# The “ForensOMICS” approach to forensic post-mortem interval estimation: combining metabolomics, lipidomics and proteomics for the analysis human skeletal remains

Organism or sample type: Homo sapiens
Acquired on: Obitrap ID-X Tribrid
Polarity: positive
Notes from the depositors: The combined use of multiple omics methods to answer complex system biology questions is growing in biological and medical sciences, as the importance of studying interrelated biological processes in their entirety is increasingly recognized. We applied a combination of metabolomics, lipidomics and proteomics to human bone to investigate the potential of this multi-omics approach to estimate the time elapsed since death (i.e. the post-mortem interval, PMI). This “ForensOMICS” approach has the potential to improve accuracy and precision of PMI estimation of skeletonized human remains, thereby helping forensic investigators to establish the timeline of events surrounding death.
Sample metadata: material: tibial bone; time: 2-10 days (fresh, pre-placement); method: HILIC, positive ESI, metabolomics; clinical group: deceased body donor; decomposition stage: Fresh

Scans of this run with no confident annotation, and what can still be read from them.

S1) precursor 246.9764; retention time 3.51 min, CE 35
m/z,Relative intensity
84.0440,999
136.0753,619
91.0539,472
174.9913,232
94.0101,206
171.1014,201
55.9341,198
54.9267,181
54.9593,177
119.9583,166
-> Unassigned. The spectrum may be mixed.

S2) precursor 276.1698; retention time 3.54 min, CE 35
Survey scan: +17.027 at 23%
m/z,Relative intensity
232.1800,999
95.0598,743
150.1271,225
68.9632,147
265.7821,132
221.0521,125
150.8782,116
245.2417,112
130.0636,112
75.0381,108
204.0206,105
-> Best ion formula, uncertain: C15H22N3O2+. Confidence 0.74.
Fragment ions: 95.0598 C5H7N2+; 130.0636 C9H8N+; 150.1271 C10H16N+; 232.1800 C14H22N3+ (loss of CO2)

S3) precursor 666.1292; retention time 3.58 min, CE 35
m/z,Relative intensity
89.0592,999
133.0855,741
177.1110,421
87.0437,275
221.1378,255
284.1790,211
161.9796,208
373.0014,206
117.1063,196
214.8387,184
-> Not annotated. The spectrum may be mixed.

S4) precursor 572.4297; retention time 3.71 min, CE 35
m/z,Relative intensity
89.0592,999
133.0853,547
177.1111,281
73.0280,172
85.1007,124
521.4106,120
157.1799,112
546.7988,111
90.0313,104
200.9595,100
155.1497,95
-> No annotation. The spectrum may be mixed.

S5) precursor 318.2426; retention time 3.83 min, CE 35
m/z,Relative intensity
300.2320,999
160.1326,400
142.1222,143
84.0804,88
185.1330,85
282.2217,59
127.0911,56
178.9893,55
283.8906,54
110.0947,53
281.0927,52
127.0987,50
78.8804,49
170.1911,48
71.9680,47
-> Precursor loses H2O to 300.2320.

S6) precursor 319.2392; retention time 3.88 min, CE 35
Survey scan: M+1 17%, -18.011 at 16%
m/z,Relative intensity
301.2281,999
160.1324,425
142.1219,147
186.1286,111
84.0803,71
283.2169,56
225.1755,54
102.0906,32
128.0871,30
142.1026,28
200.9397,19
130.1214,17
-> Precursor loses H2O to 301.2281.

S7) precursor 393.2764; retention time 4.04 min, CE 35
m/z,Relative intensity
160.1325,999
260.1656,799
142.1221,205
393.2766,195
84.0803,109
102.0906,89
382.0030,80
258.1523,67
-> No annotation.

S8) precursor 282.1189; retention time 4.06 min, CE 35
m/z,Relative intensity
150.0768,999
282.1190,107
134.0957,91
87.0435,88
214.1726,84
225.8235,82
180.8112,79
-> Best ion formula, uncertain: C11H16N5O4+. Confidence 0.88.
Fragment ions: 87.0435 C4H7O2+; 134.0957 C9H12N+; 150.0768 C6H8N5+; 282.1190 precursor

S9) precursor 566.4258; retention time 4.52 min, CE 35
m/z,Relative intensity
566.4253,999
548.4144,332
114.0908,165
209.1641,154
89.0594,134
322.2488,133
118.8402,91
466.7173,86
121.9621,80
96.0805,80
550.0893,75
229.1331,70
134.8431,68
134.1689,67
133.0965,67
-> Precursor loses H2O to 548.4144. The spectrum may be mixed.

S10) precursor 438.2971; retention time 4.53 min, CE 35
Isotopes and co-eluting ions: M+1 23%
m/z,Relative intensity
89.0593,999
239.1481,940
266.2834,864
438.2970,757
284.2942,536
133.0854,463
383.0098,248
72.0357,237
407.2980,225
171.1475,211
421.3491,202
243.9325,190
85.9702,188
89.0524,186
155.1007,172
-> Likely the lipid LPE O-16:1 (C21H44NO6P, [M+H]+). Confidence 0.89.
Fragment ions: 266.2834 C18H36N+; 284.2942 C18H38NO+; 438.2970 precursor

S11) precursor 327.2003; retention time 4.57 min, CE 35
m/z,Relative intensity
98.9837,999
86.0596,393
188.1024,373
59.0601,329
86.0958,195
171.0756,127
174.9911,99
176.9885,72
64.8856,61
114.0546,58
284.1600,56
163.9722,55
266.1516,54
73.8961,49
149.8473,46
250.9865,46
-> Unknown. The spectrum may be mixed.

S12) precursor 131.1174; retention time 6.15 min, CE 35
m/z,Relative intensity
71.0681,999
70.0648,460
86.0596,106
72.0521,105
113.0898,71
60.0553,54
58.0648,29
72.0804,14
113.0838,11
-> Best ion formula, uncertain: C6H15N2O+. Some main peaks are unassigned, so the spectrum may be mixed. The spectrum may be mixed.

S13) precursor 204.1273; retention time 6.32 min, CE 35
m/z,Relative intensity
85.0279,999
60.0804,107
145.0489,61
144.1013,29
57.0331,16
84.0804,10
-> Unknown. The spectrum may be mixed.

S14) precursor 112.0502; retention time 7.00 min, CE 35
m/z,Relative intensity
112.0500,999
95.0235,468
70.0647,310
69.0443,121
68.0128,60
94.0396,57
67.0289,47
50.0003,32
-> Likely Cytosine, N=c1ccnc(O)[nH]1 (C4H5N3O, [M+H]+). Confidence 0.81.
Ranked candidates for C4H5N3O [M+H]+: Cytosine, N=c1ccnc(O)[nH]1 81%; not listed 19%
Fragment ions: 67.0289 C3H3N2+ (loss of CH3NO); 68.0128 C3H2NO+ (loss of CH4N2); 69.0443 C3H5N2+ (loss of HNCO); 94.0396 C4H4N3+ (loss of H2O); 95.0235 C4H3N2O+ (loss of NH3); 112.0500 precursor

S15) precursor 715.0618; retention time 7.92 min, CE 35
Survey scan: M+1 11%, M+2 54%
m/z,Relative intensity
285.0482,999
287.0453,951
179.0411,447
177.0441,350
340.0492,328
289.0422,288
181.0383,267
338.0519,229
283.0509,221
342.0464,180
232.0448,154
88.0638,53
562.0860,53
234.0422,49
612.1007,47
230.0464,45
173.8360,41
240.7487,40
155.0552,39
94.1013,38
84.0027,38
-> No confident match or formula.

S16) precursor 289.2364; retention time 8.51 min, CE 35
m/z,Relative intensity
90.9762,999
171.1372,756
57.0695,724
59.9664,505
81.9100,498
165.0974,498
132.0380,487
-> Best ion formula, uncertain: C16H33O4+. Some main peaks are unassigned, so the spectrum may be mixed. The spectrum may be mixed.

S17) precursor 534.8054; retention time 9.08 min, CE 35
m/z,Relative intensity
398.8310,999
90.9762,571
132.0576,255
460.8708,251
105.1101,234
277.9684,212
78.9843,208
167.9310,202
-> Reads as inorganic or metal-containing ion. Confidence 0.65. The spectrum may be mixed.

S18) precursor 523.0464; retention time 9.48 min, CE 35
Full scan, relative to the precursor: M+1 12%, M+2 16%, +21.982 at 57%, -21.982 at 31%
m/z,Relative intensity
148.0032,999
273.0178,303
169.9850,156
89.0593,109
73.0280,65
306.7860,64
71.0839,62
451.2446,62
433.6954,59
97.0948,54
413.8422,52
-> No annotation.

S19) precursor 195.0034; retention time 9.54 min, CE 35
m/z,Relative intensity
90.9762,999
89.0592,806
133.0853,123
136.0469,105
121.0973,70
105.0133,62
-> Unknown. The spectrum may be mixed.

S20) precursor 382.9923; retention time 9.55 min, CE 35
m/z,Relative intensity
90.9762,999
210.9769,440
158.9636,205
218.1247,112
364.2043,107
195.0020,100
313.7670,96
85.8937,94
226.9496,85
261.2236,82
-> Reads as inorganic or metal-containing ion. Confidence 0.65.

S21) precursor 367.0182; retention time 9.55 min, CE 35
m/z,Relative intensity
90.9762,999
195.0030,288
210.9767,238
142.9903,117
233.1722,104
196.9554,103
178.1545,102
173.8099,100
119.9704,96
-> Reads as inorganic or metal-containing ion. Confidence 0.65.

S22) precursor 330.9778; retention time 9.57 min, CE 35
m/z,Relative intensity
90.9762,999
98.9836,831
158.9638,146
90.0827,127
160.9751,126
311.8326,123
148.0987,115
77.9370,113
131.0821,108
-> Reads as inorganic or metal-containing ion. Confidence 0.65.
